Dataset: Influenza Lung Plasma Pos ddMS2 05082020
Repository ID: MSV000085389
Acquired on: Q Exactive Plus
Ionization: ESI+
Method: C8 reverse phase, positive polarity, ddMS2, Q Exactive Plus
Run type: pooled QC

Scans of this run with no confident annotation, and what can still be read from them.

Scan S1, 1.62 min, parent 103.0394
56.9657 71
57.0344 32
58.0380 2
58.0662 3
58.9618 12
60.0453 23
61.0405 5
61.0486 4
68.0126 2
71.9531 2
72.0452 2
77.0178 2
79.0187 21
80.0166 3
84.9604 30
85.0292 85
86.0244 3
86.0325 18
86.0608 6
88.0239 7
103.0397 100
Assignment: Ion formula C4H7O3+; adduct and structure open. Possibly formed in the source.

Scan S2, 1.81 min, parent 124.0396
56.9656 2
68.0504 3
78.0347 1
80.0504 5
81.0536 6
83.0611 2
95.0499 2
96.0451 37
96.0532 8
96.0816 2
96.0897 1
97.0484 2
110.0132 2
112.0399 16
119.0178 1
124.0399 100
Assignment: Ion C6H6NO2+, likely [M+H]+ of C6H5NO2; structure open. Class: Pyridines and derivatives.
Chance of each structure for C6H5NO2 [M+H]+: nicotinic acid, O=C(O)c1cccnc1 0.12; 1H-azepine-2,3-dione, O=c1cccc[nH]c1=O 0.03; none of these 0.85
Peaks: 124.0399 C6H6NO2+ precursor; 96.0451 C5H6NO+ (loss of CO); 80.0504 C5H6N+ (loss of CO2); 68.0504 C4H6N+ (loss of C2O2)

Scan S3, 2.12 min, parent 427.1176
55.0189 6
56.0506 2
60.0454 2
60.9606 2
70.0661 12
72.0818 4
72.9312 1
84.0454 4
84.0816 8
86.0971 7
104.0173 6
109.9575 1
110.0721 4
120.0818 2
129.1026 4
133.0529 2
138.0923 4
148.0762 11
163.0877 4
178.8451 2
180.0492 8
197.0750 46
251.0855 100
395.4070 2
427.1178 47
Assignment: Low-mass fragments fit 86.0971 C5H12N+, 84.0816 C5H10N+, 70.0661 C4H8N+. Formula candidates: C18H23N2O8S+, score 0.13.

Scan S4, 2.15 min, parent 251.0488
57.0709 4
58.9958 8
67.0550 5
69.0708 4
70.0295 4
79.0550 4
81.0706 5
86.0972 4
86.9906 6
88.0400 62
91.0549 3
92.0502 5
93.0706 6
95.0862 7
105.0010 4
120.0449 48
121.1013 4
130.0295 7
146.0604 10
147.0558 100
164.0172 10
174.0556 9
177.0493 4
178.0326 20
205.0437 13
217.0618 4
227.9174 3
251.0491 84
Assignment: Ion C11H11N2O3S+, likely [M+H]+ of C11H10N2O3S; structure open. A better scan would help confirm this.
Chance of each structure for C11H10N2O3S [M+H]+: O=C(O)C1CSC2(N1)C(=O)Nc1ccccc12 0.24; O=C(O)C1CSC2Nc3ccccc3C(=O)N21 (in silico) 0.08; none of these 0.68
Peaks: 251.0491 C11H11N2O3S+ precursor; 205.0437 C10H9N2OS+ (loss of CH2O2); 178.0326 C9H8NOS+ (loss of C2H3NO2); 174.0556 C10H8NO2+ (loss of CH3NOS); 164.0172 C8H6NOS+ (loss of C3H5NO2); 147.0558 C8H7N2O+ (loss of C3H4O2S); 146.0604 C9H8NO+ (loss of C2H3NO2S); 120.0449 C7H6NO+ (loss of C4H5NO2S); 93.0706 C7H9+ (loss of C4H2N2O3S); 92.0502 C6H6N+ (loss of C5H5NO3S); 88.0400 C3H6NO2+ (loss of C8H5NOS); 86.9906 C3H3OS+ (loss of C8H8N2O2); 79.0550 C6H7+ (loss of C5H4N2O3S); 67.0550 C5H7+ (loss of C6H4N2O3S); 58.9958 C2H3S+ (loss of C9H8N2O3)

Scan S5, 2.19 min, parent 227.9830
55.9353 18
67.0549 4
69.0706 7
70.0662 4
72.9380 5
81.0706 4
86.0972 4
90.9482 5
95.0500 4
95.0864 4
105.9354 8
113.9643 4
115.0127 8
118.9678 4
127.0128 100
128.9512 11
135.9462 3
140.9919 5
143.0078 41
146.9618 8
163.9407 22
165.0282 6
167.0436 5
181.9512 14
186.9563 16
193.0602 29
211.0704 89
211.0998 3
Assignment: Reads as inorganic or metal-containing ion. A better scan would help confirm this.

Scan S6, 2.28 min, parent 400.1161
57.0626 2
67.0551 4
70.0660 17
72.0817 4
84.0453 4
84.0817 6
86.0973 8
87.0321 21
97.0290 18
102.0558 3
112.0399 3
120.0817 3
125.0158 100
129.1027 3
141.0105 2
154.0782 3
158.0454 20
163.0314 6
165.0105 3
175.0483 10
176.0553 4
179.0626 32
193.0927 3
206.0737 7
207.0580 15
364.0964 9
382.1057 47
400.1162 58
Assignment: Tentative composition C18H23ClNO7+.
Chance of each structure for C18H22ClNO7 [M+H]+: O=C(NC1(c2ccccc2Cl)CCCCC1=O)C1OC(O)C(O)C(O)C1O (in silico) 0.08; O=C(O)C1OC(NC2(c3ccccc3Cl)CCCCC2=O)C(O)C(O)C1O (in silico) 0.03; none of these 0.89
Peaks: 400.1162 C18H23ClNO7+ precursor; 364.0964 C18H19ClNO5+ (loss of 2 H2O); 207.0580 C12H12ClO+ (loss of C6H11NO6); 206.0737 C12H13ClN+ (loss of C6H10O7); 179.0626 C11H12Cl+; 163.0314 C10H8Cl+; 158.0454 C6H8NO4+; 125.0158 C7H6Cl+; 97.0290 C5H5O2+; 86.0973 C5H12N+; 84.0817 C5H10N+; 70.0660 C4H8N+; 67.0551 C5H7+

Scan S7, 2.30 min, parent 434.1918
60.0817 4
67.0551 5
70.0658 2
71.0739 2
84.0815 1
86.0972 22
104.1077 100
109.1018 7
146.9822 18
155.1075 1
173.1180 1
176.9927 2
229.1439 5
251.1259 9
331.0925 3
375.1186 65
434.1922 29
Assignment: A weak lead: LPC 9:1;O, C17H34NO8P, [M+Na]+.
Peaks: 434.1922 C17H34NNaO8P+ precursor; 375.1186 C14H25NaO8P+ (loss of C3H9N); 251.1259 C12H20NaO4+ (loss of C5H14NO4P); 229.1439 C12H21O4+; 146.9822 C2H5NaO4P+; 109.1018 C8H13+; 104.1077 C5H14NO+; 86.0972 C5H12N+; 67.0551 C5H7+

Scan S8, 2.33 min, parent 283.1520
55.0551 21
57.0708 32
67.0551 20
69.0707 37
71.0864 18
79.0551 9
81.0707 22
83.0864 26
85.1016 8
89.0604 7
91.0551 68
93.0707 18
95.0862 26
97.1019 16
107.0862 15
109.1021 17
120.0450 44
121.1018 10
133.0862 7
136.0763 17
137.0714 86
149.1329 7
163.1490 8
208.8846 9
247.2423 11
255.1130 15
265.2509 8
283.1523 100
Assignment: Low-mass fragments fit 136.0763 C8H10NO+, 121.1018 C9H13+, 109.1021 C8H13+, 107.0862 C8H11+, 97.1019 C7H13+, 95.0862 C7H11+, 93.0707 C7H9+, 91.0551 C7H7+, 89.0604 C4H9O2+, 85.1016 C6H13+, 83.0864 C6H11+, 81.0707 C6H9+, 79.0551 C6H7+, 71.0864 C5H11+, 69.0707 C5H9+, 67.0551 C5H7+, 57.0708 C4H9+, 55.0551 C4H7+. Often a marker: 136.0763 (tyrosine immonium), 91.0551 (benzyl or tropylium); isomers are possible.

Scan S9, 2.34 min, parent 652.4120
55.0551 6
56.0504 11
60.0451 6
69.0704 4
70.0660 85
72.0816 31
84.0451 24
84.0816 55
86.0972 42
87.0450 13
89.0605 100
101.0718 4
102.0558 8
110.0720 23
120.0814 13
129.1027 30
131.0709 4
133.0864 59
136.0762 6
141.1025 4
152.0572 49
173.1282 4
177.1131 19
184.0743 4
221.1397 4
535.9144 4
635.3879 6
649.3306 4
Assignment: Tentative composition C28H62NO15+.
Peaks: 635.3879 C28H59O15+ (loss of NH3); 177.1131 C8H17O4+; 152.0572 C4H10NO5+; 133.0864 C6H13O3+; 89.0605 C4H9O2+; 87.0450 C4H7O2+; 55.0551 C4H7+

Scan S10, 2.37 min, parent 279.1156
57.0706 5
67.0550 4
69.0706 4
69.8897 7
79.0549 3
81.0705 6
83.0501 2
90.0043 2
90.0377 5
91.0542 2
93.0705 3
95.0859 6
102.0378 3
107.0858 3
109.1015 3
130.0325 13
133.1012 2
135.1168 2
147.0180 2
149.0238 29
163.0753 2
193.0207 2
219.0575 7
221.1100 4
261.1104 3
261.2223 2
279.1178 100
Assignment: Low-mass fragments fit 109.1015 C8H13+, 107.0858 C8H11+, 95.0859 C7H11+, 93.0705 C7H9+, 91.0542 C7H7+, 83.0501 C5H7O+, 81.0705 C6H9+, 79.0549 C6H7+, 69.0706 C5H9+, 67.0550 C5H7+, 57.0706 C4H9+.

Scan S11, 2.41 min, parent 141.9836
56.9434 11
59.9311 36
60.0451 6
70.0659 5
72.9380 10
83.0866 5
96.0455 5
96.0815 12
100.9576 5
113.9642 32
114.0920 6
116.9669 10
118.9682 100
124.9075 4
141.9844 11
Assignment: Reads as inorganic or metal-containing ion.

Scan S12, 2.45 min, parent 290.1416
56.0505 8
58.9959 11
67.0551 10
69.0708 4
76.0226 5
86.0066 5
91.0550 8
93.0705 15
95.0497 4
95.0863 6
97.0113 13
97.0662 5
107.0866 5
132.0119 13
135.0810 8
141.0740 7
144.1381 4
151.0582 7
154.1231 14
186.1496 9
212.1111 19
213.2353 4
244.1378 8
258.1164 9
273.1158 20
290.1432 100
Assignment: Ion C13H24NO4S+, likely [M+H]+ of C13H23NO4S; structure open. Class: Carboxylic acids and derivatives.
Chance of each structure for C13H23NO4S [M+H]+: COC(=O)CCCCCCCC1NC(C(=O)O)CS1 (in silico) 0.19; none of these 0.81
Peaks: 290.1432 C13H24NO4S+ precursor; 258.1164 C12H20NO3S+ (loss of CH4O); 244.1378 C12H22NO2S+ (loss of CH2O2); 212.1111 C11H18NOS+ (loss of C2H6O3); 186.1496 C10H20NO2+ (loss of C3H4O2S); 154.1231 C9H16NO+ (loss of C4H8O3S); 151.0582 C9H11S+ (loss of C4H13NO4); 141.0740 C8H13S+ (loss of C5H11NO4); 135.0810 C9H11O+ (loss of C4H13NO3S); 132.0119 C4H6NO2S+ (loss of C9H18O2); 107.0866 C8H11+ (loss of C5H13NO4S); 97.0662 C6H9O+ (loss of C7H15NO3S); 97.0113 C5H5S+ (loss of C8H19NO4); 95.0863 C7H11+ (loss of C6H13NO4S); 95.0497 C6H7O+ (loss of C7H17NO3S); 93.0705 C7H9+ (loss of C6H15NO4S); 91.0550 C7H7+ (loss of C6H17NO4S); 86.0066 C3H4NS+; 76.0226 C2H6NS+; 69.0708 C5H9+; 67.0551 C5H7+; 58.9959 C2H3S+; 56.0505 C3H6N+

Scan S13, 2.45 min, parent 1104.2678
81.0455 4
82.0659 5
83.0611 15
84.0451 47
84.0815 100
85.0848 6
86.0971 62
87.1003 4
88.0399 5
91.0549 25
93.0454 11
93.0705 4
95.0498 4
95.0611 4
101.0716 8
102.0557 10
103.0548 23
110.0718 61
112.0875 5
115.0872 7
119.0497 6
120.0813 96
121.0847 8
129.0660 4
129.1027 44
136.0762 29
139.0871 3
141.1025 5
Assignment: Low-mass fragments fit 120.0813 C8H10N+, 115.0872 C5H11N2O+, 110.0718 C5H8N3+, 103.0548 C8H7+, 102.0557 C4H8NO2+, 101.0716 C4H9N2O+, 93.0454 C5H5N2+, 91.0549 C7H7+, 88.0399 C3H6NO2+, 86.0971 C5H12N+, 84.0815 C5H10N+, 84.0451 C4H6NO+, 83.0611 C4H7N2+. Often a marker: 120.0813 (phenylalanine immonium), 110.0718 (histidine immonium), 91.0549 (benzyl or tropylium); isomers are possible.

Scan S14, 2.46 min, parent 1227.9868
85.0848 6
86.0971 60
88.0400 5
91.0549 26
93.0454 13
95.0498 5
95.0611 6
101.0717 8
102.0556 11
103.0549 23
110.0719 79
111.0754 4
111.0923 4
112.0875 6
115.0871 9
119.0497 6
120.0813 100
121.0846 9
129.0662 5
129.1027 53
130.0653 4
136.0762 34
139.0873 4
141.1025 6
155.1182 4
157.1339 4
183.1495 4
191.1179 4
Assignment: Low-mass fragments fit 136.0762 C8H10NO+, 129.1027 C6H13N2O+, 120.0813 C8H10N+, 115.0871 C5H11N2O+, 112.0875 C5H10N3+, 110.0719 C5H8N3+, 103.0549 C8H7+, 102.0556 C4H8NO2+, 101.0717 C4H9N2O+, 95.0611 C5H7N2+, 93.0454 C5H5N2+, 91.0549 C7H7+, 86.0971 C5H12N+. Often a marker: 136.0762 (tyrosine immonium), 120.0813 (phenylalanine immonium), 110.0719 (histidine immonium); isomers are possible.

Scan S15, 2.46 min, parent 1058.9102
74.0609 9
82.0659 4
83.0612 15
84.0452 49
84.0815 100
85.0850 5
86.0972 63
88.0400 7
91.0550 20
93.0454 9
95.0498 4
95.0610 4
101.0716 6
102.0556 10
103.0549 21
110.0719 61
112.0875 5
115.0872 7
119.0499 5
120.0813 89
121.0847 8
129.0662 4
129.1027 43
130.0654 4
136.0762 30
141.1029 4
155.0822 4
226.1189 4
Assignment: Low-mass fragments fit 136.0762 C8H10NO+, 120.0813 C8H10N+, 115.0872 C5H11N2O+, 112.0875 C5H10N3+, 110.0719 C5H8N3+, 103.0549 C8H7+, 102.0556 C4H8NO2+, 101.0716 C4H9N2O+, 93.0454 C5H5N2+, 91.0550 C7H7+, 88.0400 C3H6NO2+, 86.0972 C5H12N+, 84.0815 C5H10N+, 84.0452 C4H6NO+, 83.0612 C4H7N2+, 74.0609 C3H8NO+. Often a marker: 136.0762 (tyrosine immonium), 120.0813 (phenylalanine immonium), 110.0719 (histidine immonium); isomers are possible.

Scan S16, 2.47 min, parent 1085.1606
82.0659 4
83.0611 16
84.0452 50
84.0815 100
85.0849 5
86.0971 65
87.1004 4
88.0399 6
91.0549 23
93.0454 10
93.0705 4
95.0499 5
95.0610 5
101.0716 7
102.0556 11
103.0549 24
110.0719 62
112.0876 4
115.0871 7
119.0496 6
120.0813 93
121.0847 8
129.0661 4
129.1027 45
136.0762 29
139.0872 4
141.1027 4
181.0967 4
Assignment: Low-mass fragments fit 129.1027 C6H13N2O+, 120.0813 C8H10N+, 115.0871 C5H11N2O+, 110.0719 C5H8N3+, 103.0549 C8H7+, 102.0556 C4H8NO2+, 101.0716 C4H9N2O+, 95.0610 C5H7N2+, 95.0499 C6H7O+, 93.0454 C5H5N2+, 91.0549 C7H7+, 88.0399 C3H6NO2+, 86.0971 C5H12N+, 84.0815 C5H10N+, 84.0452 C4H6NO+, 83.0611 C4H7N2+. Often a marker: 120.0813 (phenylalanine immonium), 110.0719 (histidine immonium), 91.0549 (benzyl or tropylium); isomers are possible.

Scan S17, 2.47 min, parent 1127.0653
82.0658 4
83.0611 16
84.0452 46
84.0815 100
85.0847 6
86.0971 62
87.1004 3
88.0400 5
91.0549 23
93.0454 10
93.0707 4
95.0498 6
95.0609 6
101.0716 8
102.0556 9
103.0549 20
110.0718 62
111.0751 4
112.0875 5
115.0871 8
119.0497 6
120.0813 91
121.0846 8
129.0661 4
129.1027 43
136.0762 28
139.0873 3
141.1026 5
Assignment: Low-mass fragments fit 136.0762 C8H10NO+, 120.0813 C8H10N+, 115.0871 C5H11N2O+, 110.0718 C5H8N3+, 103.0549 C8H7+, 102.0556 C4H8NO2+, 101.0716 C4H9N2O+, 95.0609 C5H7N2+, 95.0498 C6H7O+, 93.0454 C5H5N2+, 91.0549 C7H7+, 88.0400 C3H6NO2+, 86.0971 C5H12N+, 84.0815 C5H10N+, 84.0452 C4H6NO+, 83.0611 C4H7N2+. Often a marker: 136.0762 (tyrosine immonium), 120.0813 (phenylalanine immonium), 110.0718 (histidine immonium); isomers are possible.

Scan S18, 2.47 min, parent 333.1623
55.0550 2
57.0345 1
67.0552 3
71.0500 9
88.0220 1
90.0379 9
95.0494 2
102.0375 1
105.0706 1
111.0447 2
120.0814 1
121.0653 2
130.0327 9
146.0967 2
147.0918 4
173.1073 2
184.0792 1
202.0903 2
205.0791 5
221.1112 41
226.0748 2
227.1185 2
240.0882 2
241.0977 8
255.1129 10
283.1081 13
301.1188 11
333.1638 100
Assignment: Low-mass fragments fit 71.0500 C4H7O+, 67.0552 C5H7+.

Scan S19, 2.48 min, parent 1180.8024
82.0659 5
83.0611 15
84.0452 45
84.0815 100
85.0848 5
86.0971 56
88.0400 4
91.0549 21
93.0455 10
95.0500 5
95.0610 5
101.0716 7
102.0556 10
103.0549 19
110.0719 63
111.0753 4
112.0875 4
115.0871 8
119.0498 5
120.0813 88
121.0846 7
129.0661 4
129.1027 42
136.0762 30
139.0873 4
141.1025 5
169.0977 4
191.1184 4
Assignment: Low-mass fragments fit 120.0813 C8H10N+, 115.0871 C5H11N2O+, 110.0719 C5H8N3+, 103.0549 C8H7+, 102.0556 C4H8NO2+, 101.0716 C4H9N2O+, 93.0455 C5H5N2+, 91.0549 C7H7+, 86.0971 C5H12N+, 84.0815 C5H10N+, 84.0452 C4H6NO+, 83.0611 C4H7N2+. Often a marker: 120.0813 (phenylalanine immonium), 110.0719 (histidine immonium), 91.0549 (benzyl or tropylium); isomers are possible.
